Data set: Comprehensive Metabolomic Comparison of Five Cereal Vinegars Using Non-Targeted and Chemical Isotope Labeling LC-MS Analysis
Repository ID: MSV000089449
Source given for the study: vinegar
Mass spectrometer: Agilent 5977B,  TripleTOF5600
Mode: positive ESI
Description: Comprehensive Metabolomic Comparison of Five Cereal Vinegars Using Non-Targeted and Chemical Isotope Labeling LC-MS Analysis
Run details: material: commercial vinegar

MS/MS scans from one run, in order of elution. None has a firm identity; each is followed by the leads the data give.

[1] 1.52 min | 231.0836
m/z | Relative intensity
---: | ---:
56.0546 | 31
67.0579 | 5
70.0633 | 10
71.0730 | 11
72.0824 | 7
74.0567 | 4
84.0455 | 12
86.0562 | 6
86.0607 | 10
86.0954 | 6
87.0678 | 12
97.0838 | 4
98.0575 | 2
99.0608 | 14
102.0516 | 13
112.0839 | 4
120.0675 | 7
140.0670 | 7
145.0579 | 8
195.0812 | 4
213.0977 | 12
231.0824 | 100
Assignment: No formula scored well. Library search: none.

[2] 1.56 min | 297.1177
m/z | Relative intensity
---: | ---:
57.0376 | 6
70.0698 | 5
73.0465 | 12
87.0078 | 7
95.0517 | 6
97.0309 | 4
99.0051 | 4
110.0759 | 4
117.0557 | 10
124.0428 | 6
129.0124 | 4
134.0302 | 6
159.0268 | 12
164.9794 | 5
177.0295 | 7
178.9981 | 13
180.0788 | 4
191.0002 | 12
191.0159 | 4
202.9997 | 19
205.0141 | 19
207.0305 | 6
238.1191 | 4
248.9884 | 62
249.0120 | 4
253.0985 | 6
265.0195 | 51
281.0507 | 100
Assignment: Precursor loses C6H12O6 to 117.0557. Low-mass fragments fit 87.0078 C3H3O3+. No formula scored well. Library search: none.

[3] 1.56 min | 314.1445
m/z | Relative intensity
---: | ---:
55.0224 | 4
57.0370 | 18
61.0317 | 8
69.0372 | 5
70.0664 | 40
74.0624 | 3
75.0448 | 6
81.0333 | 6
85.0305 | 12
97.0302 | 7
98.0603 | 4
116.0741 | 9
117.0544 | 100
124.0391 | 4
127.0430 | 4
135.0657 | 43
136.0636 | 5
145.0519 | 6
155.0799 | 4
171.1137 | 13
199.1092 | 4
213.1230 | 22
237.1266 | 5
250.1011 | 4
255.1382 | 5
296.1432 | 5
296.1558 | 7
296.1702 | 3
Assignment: Low-mass fragments fit 117.0544 C5H9O3+, 75.0448 C3H7O2+, 70.0664 C4H8N+. Often a marker: 70.0664 (proline immonium); isomers are possible. No formula scored well. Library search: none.

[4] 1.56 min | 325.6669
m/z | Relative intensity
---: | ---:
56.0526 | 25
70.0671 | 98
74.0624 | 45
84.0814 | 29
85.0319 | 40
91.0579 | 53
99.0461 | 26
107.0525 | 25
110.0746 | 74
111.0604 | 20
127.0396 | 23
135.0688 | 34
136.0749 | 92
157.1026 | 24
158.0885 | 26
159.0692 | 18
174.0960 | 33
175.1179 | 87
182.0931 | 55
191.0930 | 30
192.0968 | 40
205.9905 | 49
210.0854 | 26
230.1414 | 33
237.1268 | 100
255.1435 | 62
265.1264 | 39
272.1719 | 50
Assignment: Low-mass fragments fit 84.0814 C5H10N+. Often a marker: 84.0814 (lysine or pipecolate immonium); isomers are possible. No formula scored well. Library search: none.

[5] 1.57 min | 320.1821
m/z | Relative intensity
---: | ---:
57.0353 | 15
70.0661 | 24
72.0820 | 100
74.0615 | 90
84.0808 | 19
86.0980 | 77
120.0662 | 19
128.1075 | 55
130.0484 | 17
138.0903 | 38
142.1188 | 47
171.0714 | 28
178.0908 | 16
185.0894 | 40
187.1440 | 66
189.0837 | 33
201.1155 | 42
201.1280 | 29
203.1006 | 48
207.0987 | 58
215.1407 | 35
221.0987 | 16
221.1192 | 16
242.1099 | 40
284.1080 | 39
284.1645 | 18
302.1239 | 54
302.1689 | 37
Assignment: Best ion formula, uncertain: C13H26N3O6+. Another ion of the same compound would help confirm this.

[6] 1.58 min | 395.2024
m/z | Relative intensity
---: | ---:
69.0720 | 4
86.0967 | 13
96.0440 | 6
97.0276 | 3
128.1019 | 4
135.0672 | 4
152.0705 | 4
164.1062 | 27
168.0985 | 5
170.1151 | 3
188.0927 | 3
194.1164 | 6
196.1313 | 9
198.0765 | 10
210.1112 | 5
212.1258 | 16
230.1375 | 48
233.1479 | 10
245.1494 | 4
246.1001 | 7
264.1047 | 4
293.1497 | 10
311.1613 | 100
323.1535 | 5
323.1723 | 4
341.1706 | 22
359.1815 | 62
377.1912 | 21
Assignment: Precursor loses H2O to 377.1912, 2 H2O to 359.1815, 3 H2O to 341.1706. Low-mass fragments fit 86.0967 C5H12N+. No formula scored well. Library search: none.

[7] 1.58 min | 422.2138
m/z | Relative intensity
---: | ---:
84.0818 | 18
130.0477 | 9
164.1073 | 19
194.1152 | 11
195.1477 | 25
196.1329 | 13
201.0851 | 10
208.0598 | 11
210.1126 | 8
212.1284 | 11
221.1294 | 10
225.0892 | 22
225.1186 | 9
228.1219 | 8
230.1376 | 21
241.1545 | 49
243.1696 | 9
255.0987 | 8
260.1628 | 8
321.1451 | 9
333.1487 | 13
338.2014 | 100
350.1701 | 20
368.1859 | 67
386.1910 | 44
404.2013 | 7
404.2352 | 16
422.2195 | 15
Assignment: Low-mass fragments fit 84.0818 C5H10N+. Often a marker: 84.0818 (lysine or pipecolate immonium); isomers are possible. Ranked ion formulas (unconfirmed): C18H36N3O4S2+ 0.22. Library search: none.

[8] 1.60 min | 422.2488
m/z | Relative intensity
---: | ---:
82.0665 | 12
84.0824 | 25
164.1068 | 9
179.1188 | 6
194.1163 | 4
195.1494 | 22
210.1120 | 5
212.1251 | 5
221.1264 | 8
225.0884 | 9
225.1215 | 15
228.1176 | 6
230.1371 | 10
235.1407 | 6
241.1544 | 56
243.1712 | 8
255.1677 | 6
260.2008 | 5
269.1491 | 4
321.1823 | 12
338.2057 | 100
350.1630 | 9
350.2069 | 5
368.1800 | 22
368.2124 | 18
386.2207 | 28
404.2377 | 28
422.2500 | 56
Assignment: Precursor loses H2O to 404.2377. Low-mass fragments fit 82.0665 C5H8N+. No formula scored well. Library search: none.

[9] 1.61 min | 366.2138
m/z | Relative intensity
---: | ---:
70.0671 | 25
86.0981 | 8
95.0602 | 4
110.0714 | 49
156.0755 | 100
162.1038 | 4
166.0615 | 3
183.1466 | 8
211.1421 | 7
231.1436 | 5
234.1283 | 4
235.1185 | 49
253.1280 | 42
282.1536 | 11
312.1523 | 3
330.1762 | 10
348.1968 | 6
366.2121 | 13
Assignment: Best ion formula, uncertain: C17H28N5O4+. The call may need more than this one scan.

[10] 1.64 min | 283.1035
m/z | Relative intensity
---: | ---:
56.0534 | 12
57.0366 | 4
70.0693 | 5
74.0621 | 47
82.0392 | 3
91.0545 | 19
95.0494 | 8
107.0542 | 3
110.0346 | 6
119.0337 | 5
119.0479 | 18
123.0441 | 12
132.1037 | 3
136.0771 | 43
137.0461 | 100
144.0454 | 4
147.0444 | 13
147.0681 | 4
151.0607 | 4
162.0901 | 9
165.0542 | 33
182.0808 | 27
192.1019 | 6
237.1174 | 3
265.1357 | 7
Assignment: C11H15N4O5+; most likely C11H14N4O5 as [M+H]+. No structure assigned.
Possible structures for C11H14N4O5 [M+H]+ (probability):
CC1(O)C(O)C(CO)OC1n1cnc2c(=O)[nH]cnc21, p=0.15
2'-O-Methylinosine, COC1C(O)C(CO)OC1n1cnc2c(O)ncnc21, p=0.04
3'-O-Methylinosine, COC1C(CO)OC(n2cnc3c(=O)[nH]cnc32)C1O, p=0.04
not listed, p=0.77
Annotated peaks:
182.0808 C9H12NO3+
165.0542 C9H9O3+
147.0444 C9H7O2+
137.0461 C5H5N4O+
136.0771 C8H10NO+
123.0441 C7H7O2+
119.0479 C6H5N3+•
119.0337 C4H7O4+
110.0346 C4H4N3O+
95.0494 C6H7O+
91.0545 C7H7+

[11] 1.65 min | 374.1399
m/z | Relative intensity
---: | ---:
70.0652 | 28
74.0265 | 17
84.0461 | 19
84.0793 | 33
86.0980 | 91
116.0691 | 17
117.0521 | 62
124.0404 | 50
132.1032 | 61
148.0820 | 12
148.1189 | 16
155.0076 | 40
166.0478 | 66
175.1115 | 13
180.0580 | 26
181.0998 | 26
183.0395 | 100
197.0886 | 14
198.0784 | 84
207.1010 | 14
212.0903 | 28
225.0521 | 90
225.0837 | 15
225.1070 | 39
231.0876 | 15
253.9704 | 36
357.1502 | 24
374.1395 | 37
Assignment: Low-mass fragments fit 132.1032 C6H14NO2+, 124.0404 C6H6NO2+, 70.0652 C4H8N+. Often a marker: 70.0652 (proline immonium); isomers are possible. No formula scored well. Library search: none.

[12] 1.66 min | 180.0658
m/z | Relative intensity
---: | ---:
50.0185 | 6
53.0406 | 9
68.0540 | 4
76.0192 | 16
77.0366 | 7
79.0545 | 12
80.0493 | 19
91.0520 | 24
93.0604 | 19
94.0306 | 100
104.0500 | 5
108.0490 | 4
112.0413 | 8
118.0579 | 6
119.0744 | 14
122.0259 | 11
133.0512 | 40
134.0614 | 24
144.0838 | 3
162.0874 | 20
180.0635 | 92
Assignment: Precursor loses CH2O2 to 134.0614. Low-mass fragments fit 104.0500 C7H6N+, 80.0493 C5H6N+, 79.0545 C6H7+. No formula scored well. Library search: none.

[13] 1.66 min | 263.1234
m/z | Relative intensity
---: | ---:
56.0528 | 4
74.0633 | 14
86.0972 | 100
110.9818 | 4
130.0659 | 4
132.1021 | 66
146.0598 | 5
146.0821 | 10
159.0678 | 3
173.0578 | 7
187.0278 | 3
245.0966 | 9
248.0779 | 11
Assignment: Best ion formula, uncertain: C10H19N2O6+. Likely class: Carboxylic acids and derivatives.
Annotated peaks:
146.0821 C6H12NO3+
146.0598 C9H8NO+
132.1021 C6H14NO2+
130.0659 C9H8N+
86.0972 C5H12N+

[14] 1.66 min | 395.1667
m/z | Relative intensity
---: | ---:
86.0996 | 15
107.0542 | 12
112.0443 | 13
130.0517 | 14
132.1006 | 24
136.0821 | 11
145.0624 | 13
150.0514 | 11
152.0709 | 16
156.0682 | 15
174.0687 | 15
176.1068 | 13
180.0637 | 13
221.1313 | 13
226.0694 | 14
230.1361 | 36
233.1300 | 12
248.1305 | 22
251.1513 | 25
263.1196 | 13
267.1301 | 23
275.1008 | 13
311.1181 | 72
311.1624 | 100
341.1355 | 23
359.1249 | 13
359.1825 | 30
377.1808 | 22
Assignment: Precursor loses 3 H2O to 341.1355. No formula scored well. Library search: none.

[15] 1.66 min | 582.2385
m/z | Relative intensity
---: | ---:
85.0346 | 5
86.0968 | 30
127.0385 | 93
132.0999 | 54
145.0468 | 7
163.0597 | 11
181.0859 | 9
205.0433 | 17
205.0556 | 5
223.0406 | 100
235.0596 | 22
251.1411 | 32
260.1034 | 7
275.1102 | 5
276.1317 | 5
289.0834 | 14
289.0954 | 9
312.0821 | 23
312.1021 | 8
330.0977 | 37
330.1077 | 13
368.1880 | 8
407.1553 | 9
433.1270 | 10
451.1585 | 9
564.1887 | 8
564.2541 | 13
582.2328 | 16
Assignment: Best ion formula, uncertain: C24H40NO15+.
Possible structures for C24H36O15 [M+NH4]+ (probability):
C=CCOC1C(OC)OC(CO)C(O)C1OC1OC(COC(C)=O)C(OC(C)=O)C(OC(C)=O)C1OC(C)=O, p=0.15
not listed, p=0.85
Annotated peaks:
451.1585 C22H27O10+
407.1553 C17H27O11+
368.1880 C22H26NO4+
312.1021 C21H14NO2+
235.0596 C12H11O5+
181.0859 C10H13O3+
163.0597 C6H11O5+
127.0385 C6H7O3+
86.0968 C5H12N+

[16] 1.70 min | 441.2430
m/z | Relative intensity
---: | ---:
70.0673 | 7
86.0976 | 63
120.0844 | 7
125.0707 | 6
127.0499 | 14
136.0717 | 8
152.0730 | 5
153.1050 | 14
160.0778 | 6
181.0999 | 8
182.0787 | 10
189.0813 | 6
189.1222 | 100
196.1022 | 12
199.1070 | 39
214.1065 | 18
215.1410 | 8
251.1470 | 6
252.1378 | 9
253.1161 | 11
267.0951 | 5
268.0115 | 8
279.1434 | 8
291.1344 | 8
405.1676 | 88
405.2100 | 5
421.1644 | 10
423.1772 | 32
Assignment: Low-mass fragments fit 127.0499 C5H7N2O2+, 86.0976 C5H12N+. Often a marker: 86.0976 (leucine or isoleucine immonium); isomers are possible. No formula scored well. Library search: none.

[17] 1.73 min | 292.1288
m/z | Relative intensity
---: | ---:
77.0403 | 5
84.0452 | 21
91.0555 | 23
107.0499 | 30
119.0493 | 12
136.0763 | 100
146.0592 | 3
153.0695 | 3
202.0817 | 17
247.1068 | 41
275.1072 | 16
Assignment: Best ion formula, uncertain: C14H18N3O4+. Likely class: Carboxylic acids and derivatives.
Annotated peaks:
247.1068 C13H15N2O3+
202.0817 C7H12N3O4+
136.0763 C8H10NO+
119.0493 C8H7O+
107.0499 C7H7O+
91.0555 C7H7+
84.0452 C4H6NO+

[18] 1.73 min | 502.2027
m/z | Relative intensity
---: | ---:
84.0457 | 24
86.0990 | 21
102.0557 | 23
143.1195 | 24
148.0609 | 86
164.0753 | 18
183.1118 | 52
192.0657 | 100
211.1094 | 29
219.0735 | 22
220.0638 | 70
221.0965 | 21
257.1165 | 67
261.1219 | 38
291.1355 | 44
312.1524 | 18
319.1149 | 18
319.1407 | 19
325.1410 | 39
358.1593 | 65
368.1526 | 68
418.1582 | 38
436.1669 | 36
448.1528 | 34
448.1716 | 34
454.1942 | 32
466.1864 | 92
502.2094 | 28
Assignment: Precursor loses 3 H2O to 448.1716. Low-mass fragments fit 102.0557 C4H8NO2+, 84.0457 C4H6NO+. Often a marker: 84.0457 (glutamate or glutamine fragment); isomers are possible. No formula scored well. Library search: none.

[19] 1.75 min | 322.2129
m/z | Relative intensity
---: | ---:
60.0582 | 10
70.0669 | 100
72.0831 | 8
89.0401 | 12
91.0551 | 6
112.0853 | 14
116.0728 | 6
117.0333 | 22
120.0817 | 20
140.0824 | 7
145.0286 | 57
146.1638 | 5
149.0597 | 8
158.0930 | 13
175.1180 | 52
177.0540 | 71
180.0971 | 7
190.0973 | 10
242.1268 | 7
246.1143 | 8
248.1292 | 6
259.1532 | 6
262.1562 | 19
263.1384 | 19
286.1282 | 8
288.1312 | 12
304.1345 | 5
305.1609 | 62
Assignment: Low-mass fragments fit 120.0817 C8H10N+, 91.0551 C7H7+. Often a marker: 120.0817 (phenylalanine immonium); isomers are possible. No formula scored well. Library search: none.
